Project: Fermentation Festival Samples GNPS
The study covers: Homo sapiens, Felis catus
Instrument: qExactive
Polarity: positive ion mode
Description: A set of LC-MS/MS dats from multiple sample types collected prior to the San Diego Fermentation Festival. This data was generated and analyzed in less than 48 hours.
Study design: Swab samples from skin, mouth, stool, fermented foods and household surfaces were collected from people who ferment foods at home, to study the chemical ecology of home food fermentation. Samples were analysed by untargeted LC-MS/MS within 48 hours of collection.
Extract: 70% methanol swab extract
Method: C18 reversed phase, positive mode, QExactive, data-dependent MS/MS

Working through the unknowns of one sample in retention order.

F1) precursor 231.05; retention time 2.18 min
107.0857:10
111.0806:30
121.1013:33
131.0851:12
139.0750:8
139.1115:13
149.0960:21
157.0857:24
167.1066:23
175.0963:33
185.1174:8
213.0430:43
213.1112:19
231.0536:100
No confident match or formula.

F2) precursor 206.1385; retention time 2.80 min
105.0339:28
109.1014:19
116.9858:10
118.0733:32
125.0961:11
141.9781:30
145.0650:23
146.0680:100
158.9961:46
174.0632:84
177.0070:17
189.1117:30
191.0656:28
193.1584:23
No confident match or formula.

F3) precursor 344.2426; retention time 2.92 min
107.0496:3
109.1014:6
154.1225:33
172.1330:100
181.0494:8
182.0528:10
Fragments with one fitting formula: 172.1330 C9H18NO2+, 154.1225 C9H16NO+, 109.1014 C8H13+.

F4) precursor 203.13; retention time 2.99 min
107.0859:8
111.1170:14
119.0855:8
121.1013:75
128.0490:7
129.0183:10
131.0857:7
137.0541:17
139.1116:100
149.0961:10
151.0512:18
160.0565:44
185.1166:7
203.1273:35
Fragments with one fitting formula: 149.0961 C10H13O+, 131.0857 C10H11+, 128.0490 C9H6N+, 111.1170 C8H15+.

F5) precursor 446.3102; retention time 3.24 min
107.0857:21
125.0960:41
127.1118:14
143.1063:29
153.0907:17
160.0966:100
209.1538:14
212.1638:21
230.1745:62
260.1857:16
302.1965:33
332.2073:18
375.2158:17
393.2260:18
Fragments with one fitting formula: 160.0966 C7H14NO3+, 143.1063 C8H15O2+, 127.1118 C8H15O+, 125.0960 C8H13O+, 107.0857 C8H11+.

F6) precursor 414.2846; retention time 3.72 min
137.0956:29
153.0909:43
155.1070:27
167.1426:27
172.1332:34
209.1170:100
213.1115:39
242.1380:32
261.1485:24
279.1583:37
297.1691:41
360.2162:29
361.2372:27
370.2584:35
Fragments with one fitting formula: 172.1332 C9H18NO2+, 155.1070 C9H15O2+.

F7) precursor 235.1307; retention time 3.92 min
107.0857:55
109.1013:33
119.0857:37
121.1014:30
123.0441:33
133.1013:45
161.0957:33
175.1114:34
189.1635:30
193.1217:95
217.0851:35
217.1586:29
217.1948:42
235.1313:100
Fragments with one fitting formula: 109.1013 C8H13+, 107.0857 C8H11+.

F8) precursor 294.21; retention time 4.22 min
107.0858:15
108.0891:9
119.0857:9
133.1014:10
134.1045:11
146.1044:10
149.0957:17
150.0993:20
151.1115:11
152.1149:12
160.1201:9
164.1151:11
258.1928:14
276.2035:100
Unassigned.

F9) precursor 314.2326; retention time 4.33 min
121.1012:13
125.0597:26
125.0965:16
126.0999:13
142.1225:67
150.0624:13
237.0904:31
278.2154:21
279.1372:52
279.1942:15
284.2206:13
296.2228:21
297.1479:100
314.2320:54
Fragments with one fitting formula: 142.1225 C8H16NO+, 125.0965 C8H13O+, 125.0597 C7H9O2+.

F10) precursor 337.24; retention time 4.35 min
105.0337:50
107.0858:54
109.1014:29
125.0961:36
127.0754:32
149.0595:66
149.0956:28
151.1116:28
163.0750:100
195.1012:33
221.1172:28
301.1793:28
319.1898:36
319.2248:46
Fragments with one fitting formula: 127.0754 C7H11O2+, 125.0961 C8H13O+, 109.1014 C8H13+, 107.0858 C8H11+.

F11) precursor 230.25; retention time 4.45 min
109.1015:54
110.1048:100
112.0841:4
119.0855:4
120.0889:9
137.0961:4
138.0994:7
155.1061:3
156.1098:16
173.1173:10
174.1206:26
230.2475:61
Unknown.

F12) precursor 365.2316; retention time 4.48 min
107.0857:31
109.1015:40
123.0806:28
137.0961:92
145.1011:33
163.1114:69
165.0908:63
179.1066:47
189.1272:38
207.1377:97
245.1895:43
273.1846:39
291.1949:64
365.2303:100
Fragments with one fitting formula: 163.1114 C11H15O+, 145.1011 C11H13+, 137.0961 C9H13O+, 123.0806 C8H11O+, 109.1015 C8H13+, 107.0857 C8H11+.

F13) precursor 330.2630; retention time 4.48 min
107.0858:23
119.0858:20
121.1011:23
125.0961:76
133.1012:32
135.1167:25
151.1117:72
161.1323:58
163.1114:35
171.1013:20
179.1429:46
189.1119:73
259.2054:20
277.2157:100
Fragments with one fitting formula: 171.1013 C9H15O3+, 125.0961 C8H13O+, 119.0858 C9H11+, 107.0858 C8H11+.

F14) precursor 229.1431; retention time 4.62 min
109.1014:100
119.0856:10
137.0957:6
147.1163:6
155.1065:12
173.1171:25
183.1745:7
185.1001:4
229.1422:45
Fragments with one fitting formula: 173.1171 C9H17O3+, 155.1065 C9H15O2+, 137.0957 C9H13O+, 109.1014 C8H13+.

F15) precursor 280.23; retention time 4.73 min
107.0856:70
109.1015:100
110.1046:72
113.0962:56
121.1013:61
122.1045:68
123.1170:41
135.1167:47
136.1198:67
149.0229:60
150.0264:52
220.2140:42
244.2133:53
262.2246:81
Not annotated.

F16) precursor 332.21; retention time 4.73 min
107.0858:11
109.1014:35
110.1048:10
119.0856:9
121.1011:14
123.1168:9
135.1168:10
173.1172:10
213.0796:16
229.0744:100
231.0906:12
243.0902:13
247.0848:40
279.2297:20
Fragments with one fitting formula: 135.1168 C10H15+, 123.1168 C9H15+, 119.0856 C9H11+, 109.1014 C8H13+, 107.0858 C8H11+.

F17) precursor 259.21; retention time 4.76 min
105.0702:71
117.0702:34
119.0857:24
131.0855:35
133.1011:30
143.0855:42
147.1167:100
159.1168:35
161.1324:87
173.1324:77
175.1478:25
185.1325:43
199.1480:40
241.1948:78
No confident match or formula.

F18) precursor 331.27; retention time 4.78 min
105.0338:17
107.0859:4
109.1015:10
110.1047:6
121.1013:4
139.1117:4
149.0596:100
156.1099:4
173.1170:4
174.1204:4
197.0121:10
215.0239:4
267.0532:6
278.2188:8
Fragments with one fitting formula: 109.1015 C8H13+.

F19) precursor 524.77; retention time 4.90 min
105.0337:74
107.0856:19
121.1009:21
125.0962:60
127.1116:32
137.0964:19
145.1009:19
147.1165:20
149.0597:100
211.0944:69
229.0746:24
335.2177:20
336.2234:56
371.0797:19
Fragments with one fitting formula: 147.1165 C11H15+, 145.1009 C11H13+, 137.0964 C9H13O+, 127.1116 C8H15O+, 125.0962 C8H13O+, 107.0856 C8H11+.

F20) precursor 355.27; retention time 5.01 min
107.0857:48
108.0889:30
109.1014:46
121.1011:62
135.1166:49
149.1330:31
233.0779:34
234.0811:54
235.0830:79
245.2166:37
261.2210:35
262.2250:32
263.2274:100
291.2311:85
Fragments with one fitting formula: 149.1330 C11H17+, 135.1166 C10H15+, 109.1014 C8H13+, 107.0857 C8H11+.

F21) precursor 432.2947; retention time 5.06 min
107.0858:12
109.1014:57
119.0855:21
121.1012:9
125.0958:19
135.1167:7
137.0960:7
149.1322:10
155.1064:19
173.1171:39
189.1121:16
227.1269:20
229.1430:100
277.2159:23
Fragments with one fitting formula: 173.1171 C9H17O3+, 155.1064 C9H15O2+, 149.1322 C11H17+, 137.0960 C9H13O+, 135.1167 C10H15+, 125.0958 C8H13O+, 119.0855 C9H11+, 109.1014 C8H13+, 107.0858 C8H11+.

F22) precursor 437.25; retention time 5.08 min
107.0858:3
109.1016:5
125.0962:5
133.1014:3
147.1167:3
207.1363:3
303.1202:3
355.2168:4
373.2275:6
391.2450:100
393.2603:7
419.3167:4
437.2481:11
Fragments with one fitting formula: 125.0962 C8H13O+.

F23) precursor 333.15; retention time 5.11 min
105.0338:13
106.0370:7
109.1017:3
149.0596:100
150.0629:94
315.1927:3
No confident match or formula.

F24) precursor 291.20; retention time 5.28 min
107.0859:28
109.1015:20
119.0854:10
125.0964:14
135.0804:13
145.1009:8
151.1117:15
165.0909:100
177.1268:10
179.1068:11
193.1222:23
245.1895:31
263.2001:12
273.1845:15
No confident match or formula.

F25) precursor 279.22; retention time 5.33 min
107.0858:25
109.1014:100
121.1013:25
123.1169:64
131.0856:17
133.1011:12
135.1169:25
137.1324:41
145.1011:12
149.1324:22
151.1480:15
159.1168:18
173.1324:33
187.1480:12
No annotation.

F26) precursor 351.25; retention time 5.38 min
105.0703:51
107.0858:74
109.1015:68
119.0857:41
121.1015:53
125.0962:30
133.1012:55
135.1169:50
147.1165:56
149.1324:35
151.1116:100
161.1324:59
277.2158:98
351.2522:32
Fragments with one fitting formula: 151.1116 C10H15O+, 149.1324 C11H17+, 147.1165 C11H15+, 135.1169 C10H15+, 133.1012 C10H13+, 125.0962 C8H13O+, 119.0857 C9H11+, 109.1015 C8H13+, 107.0858 C8H11+, 105.0703 C8H9+.

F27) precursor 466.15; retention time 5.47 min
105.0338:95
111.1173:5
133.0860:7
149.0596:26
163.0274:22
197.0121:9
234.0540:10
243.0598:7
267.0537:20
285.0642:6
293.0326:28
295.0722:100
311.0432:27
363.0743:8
Fragments with one fitting formula: 133.0860 C6H13O3+, 111.1173 C8H15+.

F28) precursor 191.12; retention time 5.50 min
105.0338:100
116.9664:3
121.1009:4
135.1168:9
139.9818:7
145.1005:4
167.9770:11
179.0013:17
Not annotated.

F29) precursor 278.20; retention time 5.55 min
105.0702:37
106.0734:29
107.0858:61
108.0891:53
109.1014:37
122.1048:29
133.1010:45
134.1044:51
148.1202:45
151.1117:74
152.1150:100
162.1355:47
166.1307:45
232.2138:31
No confident match or formula.
